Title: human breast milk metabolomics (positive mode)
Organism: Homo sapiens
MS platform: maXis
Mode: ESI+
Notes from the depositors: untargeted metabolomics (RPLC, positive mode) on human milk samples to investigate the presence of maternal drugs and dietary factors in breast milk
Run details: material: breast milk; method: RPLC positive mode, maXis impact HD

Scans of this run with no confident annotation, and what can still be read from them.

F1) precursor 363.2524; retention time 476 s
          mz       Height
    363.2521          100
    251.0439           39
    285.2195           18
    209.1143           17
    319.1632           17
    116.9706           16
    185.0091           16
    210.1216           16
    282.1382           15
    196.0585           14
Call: Tentative composition C20H36NaO4+. Another ion of the same compound would help confirm this. Much of the strong signal is not assigned to this ion.

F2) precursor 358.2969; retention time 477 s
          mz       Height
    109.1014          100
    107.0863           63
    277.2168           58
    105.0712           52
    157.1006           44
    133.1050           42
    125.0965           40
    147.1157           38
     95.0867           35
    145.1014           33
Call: Main product ions: 277.2168 C18H29O2+, 109.1014 C8H13+, 107.0863 C8H11+, 105.0712 C8H9+. Tentative composition C20H40NO4+.

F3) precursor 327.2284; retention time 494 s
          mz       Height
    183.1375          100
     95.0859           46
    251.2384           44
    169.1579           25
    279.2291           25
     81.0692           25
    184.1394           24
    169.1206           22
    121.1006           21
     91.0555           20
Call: Likely the lipid FA 20:4 (C20H32O2, [M+Na]+). Another ion of the same compound would help confirm this.

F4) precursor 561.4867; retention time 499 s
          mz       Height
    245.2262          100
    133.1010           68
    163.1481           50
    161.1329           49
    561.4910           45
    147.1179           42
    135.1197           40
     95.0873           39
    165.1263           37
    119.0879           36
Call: Tentative composition C36H65O4+. Another ion of the same compound would help confirm this.

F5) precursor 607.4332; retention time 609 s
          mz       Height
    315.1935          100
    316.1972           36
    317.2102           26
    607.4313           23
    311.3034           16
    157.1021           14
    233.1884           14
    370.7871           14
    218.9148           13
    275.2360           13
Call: Low-mass fragments fit 157.1021 C12H13+. Tentative formulas, best first: C34H59N2O7+ (score 0.13, explains 66%). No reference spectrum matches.

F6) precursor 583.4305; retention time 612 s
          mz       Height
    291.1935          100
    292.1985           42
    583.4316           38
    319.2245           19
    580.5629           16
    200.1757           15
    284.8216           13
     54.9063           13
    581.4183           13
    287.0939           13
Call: No confident formula. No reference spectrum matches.

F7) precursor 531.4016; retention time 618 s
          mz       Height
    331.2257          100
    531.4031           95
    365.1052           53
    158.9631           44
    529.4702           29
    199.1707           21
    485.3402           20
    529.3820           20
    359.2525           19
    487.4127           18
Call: Neutral losses: CO2 to 487.4127. No confident formula. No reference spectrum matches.

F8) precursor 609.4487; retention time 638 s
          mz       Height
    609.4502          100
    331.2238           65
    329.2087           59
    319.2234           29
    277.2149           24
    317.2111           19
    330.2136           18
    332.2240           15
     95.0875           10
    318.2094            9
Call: Tentative formulas, best first: C34H61N2O7+ (score 0.20, explains 85%). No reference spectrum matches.

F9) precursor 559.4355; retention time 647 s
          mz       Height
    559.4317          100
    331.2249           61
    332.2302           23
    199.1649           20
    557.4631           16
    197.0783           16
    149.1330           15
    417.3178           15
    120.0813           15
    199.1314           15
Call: Low-mass fragments fit 149.1330 C11H17+, 120.0813 C8H10N+. Often a marker: 120.0813 (phenylalanine immonium); isomers are possible. No confident formula. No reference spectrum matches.

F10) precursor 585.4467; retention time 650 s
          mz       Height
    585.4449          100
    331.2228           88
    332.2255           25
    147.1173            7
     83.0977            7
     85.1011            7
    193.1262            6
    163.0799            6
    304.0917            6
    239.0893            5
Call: Low-mass fragments fit 147.1173 C11H15+, 85.1011 C6H13+. No confident formula. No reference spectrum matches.

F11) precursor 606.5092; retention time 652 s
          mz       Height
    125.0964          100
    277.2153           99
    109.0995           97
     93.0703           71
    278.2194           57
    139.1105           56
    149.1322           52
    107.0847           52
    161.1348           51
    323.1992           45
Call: Tentative composition C37H68NO5+.

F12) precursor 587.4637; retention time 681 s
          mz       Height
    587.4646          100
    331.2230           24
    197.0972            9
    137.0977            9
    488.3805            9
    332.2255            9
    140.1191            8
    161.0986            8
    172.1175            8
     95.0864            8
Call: Low-mass fragments fit 137.0977 C9H13O+, 95.0864 C7H11+. No confident formula. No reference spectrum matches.
